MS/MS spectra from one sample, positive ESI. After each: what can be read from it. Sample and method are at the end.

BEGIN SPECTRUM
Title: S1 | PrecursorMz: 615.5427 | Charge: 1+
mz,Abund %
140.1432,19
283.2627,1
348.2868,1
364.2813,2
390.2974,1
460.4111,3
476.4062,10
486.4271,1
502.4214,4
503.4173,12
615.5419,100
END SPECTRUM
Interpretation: Low-mass fragments fit 140.1432 C9H18N+. Candidate ion formulas, none certain: C39H71N2O3+ 0.28. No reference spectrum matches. Elutes at 1319 s.

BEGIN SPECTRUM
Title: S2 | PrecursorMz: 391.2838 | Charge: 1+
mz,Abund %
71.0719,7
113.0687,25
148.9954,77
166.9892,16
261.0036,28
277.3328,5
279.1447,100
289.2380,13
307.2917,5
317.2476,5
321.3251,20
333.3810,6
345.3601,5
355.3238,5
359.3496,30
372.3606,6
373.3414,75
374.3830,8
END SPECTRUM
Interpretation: Best ion formula, uncertain: C24H39O4+. A better scan would help confirm this. Much of the strong signal is not assigned to this ion. Elutes at 1264 s.

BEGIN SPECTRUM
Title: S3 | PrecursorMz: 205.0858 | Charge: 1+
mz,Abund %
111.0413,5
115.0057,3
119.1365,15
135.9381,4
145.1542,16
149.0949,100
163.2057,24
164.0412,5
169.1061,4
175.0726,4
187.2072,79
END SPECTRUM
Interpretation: Composition C12H13O3+; not identified further. A better scan would help confirm this. Much of the strong signal is not assigned to this ion. Elutes at 1400 s.

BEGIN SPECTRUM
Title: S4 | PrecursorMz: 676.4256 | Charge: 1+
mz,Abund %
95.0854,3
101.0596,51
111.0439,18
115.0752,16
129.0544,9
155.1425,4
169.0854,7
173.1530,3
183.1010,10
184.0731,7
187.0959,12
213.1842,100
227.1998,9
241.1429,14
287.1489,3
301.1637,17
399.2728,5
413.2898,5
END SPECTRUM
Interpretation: Candidate ion formulas, none certain: C34H62NO12+ 0.16. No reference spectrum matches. Elutes at 1351 s.

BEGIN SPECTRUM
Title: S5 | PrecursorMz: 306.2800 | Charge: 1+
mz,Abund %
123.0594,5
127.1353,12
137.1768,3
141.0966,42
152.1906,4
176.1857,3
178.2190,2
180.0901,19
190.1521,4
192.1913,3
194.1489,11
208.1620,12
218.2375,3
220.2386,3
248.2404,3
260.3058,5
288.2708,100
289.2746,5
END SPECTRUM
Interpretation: Composition C20H36NO+; not identified further. A better scan would help confirm this. Elutes at 1378 s.

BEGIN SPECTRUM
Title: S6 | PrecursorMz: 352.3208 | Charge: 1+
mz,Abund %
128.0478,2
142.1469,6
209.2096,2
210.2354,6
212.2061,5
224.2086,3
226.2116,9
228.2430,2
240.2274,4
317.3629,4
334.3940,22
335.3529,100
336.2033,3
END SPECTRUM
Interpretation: Composition C22H42NO2+; not identified further. A better scan would help confirm this. Much of the strong signal is not assigned to this ion. Elutes at 1330 s.

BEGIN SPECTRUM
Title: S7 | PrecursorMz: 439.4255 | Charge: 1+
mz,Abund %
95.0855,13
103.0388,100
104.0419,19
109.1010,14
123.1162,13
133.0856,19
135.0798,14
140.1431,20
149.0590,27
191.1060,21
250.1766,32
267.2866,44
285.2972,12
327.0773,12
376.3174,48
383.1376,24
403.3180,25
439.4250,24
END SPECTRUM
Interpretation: Low-mass fragments fit 140.1431 C9H18N+, 123.1162 C9H15+, 109.1010 C8H13+, 103.0388 C4H7O3+, 95.0855 C7H11+. No formula scored well. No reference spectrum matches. Elutes at 1370 s.

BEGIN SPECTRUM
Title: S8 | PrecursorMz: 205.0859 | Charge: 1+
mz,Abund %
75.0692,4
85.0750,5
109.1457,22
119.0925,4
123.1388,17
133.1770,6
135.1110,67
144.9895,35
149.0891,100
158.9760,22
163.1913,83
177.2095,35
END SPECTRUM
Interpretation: Composition C12H13O3+; not identified further. A better scan would help confirm this. Much of the strong signal is not assigned to this ion. Elutes at 1271 s.

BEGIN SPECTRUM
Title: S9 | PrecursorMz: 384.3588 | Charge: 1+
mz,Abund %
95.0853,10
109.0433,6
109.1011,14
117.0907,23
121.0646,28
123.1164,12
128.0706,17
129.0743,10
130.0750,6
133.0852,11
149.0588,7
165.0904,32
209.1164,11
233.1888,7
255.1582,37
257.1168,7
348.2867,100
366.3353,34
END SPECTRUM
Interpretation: Low-mass fragments fit 123.1164 C9H15+, 109.1011 C8H13+, 95.0853 C7H11+. No formula scored well. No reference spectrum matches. Elutes at 1301 s.

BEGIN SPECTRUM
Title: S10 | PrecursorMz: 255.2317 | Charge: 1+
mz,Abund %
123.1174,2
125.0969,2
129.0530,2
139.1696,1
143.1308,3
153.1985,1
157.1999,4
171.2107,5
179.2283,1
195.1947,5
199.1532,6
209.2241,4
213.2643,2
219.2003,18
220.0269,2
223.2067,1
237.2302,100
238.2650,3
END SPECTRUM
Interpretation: Best ion formula, uncertain: C16H31O2+. Much of the strong signal is not assigned to this ion. Elutes at 1368 s.

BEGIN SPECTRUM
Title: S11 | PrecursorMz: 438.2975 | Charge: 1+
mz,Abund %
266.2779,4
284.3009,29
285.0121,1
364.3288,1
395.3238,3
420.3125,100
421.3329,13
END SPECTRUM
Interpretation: Composition C21H45NO6P+; not identified further. A better scan would help confirm this. Much of the strong signal is not assigned to this ion. Elutes at 1412 s.

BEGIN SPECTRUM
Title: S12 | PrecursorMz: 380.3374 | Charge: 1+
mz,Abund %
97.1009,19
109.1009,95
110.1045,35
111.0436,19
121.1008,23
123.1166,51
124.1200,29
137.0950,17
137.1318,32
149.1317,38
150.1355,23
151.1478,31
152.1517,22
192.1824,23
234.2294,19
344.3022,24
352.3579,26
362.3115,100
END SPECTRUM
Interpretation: Best ion formula, uncertain: C20H46NO5+. This ion alone may not settle the call. Elutes at 1260 s.

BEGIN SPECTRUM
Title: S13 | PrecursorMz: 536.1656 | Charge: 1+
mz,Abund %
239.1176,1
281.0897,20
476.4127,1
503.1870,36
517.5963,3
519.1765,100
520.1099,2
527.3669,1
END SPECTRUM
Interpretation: Likely siloxane background ion. A better scan would help confirm this. Estimated probability 0.93. Elutes at 1295 s.

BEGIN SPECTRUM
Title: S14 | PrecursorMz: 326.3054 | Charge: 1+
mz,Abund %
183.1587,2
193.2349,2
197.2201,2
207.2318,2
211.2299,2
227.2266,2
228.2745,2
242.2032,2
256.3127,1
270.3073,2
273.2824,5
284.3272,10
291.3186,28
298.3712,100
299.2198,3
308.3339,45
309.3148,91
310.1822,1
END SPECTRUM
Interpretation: Composition C20H40NO2+; not identified further. Much of the strong signal is not assigned to this ion. Elutes at 1306 s.

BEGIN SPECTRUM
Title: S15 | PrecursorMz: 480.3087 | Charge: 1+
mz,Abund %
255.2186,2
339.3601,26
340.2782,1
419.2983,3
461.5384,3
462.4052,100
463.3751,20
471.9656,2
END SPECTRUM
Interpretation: Composition C23H47NO7P+; not identified further. A better scan would help confirm this. Much of the strong signal is not assigned to this ion. Elutes at 1342 s.

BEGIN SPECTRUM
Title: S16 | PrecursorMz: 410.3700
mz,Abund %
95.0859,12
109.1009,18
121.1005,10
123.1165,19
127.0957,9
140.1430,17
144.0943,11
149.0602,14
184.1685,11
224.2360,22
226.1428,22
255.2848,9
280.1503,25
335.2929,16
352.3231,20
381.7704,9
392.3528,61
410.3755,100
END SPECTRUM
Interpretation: Low-mass fragments fit 140.1430 C9H18N+, 123.1165 C9H15+, 121.1005 C9H13+, 109.1009 C8H13+, 95.0859 C7H11+. No formula scored well. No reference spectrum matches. Elutes at 1345 s.

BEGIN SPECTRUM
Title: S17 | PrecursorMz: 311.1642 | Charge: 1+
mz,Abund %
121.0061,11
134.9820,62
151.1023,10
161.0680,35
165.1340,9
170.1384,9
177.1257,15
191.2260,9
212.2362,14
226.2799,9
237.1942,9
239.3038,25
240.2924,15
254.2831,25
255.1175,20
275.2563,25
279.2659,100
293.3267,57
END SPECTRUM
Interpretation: Composition C20H23O3+; not identified further. A better scan would help confirm this. Much of the strong signal is not assigned to this ion. Elutes at 1353 s.

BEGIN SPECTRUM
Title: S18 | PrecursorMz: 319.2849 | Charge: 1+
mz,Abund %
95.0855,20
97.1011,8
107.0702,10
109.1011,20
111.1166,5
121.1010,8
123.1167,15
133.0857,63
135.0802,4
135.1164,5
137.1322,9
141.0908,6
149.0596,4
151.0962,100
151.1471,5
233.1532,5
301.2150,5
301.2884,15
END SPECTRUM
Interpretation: [M+H]+ of C18H38O4; a weak lead is Triethylene Glycol Monododecyl Ether, CCCCCCCCCCCCOCCOCCOCCO or something close to it. Class: Organooxygen compounds. Estimated probability 0.56. Elutes at 1290 s.
Annotated peaks: 151.1471 C11H19+; 151.0962 C6H15O4+; 141.0908 C8H13O2+; 137.1322 C10H17+; 135.1164 C10H15+; 123.1167 C9H15+; 121.1010 C9H13+; 111.1166 C8H15+; 109.1011 C8H13+; 107.0702 C4H11O3+; 97.1011 C7H13+; 95.0855 C7H11+

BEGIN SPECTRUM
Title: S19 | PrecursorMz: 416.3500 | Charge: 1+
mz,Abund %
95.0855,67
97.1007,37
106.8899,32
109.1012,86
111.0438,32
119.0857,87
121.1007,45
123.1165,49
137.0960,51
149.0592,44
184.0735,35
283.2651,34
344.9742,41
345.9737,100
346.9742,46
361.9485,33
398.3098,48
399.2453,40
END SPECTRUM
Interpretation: Low-mass fragments fit 123.1165 C9H15+, 121.1007 C9H13+, 119.0857 C9H11+, 109.1012 C8H13+, 97.1007 C7H13+, 95.0855 C7H11+. No formula scored well. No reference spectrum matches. Elutes at 1410 s.

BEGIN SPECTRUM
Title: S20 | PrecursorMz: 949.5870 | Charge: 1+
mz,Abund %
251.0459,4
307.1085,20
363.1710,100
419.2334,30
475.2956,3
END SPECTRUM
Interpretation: Best ion formula, uncertain: C56H87O8P2+. Estimated probability 0.68. Elutes at 1272 s.
Structure candidates for C28H43O4P [2M+H]+, most likely first: bis(2,4-ditert-butylphenyl) hydrogen phosphate, CC(C)(C)c1ccc(OP(=O)(O)Oc2ccc(C(C)(C)C)cc2C(C)(C)C)c(C(C)(C)C)c1 (30%); none of these (70%)

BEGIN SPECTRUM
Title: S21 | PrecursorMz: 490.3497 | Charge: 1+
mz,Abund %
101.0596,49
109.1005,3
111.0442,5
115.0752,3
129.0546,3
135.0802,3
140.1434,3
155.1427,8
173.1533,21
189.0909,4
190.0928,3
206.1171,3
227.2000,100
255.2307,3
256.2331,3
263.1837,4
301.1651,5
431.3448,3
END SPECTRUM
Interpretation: Candidate ion formulas, none certain: C29H48NO5+ 0.29. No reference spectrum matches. Elutes at 1326 s.

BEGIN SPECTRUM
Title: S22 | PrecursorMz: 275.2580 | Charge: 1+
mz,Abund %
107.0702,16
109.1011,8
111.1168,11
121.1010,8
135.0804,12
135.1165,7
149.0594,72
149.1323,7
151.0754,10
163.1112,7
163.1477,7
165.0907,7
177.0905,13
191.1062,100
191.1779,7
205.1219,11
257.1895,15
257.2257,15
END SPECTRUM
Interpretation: Low-mass fragments fit 107.0702 C4H11O3+. No formula scored well. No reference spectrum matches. Elutes at 1316 s.

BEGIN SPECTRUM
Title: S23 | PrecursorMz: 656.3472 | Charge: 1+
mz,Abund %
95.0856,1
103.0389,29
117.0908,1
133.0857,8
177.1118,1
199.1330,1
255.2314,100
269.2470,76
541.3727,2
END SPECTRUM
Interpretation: Low-mass fragments fit 103.0389 C4H7O3+. Candidate ion formulas, none certain: C29H54NO15+ 0.23. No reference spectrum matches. Elutes at 1342 s.

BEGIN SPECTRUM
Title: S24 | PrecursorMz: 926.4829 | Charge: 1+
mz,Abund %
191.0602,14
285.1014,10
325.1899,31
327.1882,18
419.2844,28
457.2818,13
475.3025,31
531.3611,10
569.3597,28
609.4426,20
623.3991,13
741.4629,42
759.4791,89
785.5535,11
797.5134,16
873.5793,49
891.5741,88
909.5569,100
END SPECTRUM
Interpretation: Composition C57H68NO10+; not identified further. Class: Benzene and substituted derivatives. A better scan would help confirm this. Estimated probability 0.93. Elutes at 1366 s.
Annotated peaks: 759.4791 C54H63O3+; 741.4629 C54H61O2+; 609.4426 C46H57+; 569.3597 C38H49O4+; 531.3611 C39H47O+; 475.3025 C28H43O6+; 325.1899 C17H27NO5+•

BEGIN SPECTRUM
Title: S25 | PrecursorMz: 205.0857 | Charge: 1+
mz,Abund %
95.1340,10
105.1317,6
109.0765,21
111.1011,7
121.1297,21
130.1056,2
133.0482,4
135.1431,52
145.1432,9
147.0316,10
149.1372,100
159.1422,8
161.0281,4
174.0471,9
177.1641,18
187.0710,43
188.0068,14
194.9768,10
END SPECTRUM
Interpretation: Composition C12H13O3+; not identified further. A better scan would help confirm this. Much of the strong signal is not assigned to this ion. Elutes at 1332 s.

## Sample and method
Sample origin: Homo sapiens
MS platform: LTQ Orbitrap Velos
Time: 12 h
Material: primary lung fibroblasts
Method: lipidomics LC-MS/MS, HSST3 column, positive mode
Treatment: icMERS-CoV infection
Project: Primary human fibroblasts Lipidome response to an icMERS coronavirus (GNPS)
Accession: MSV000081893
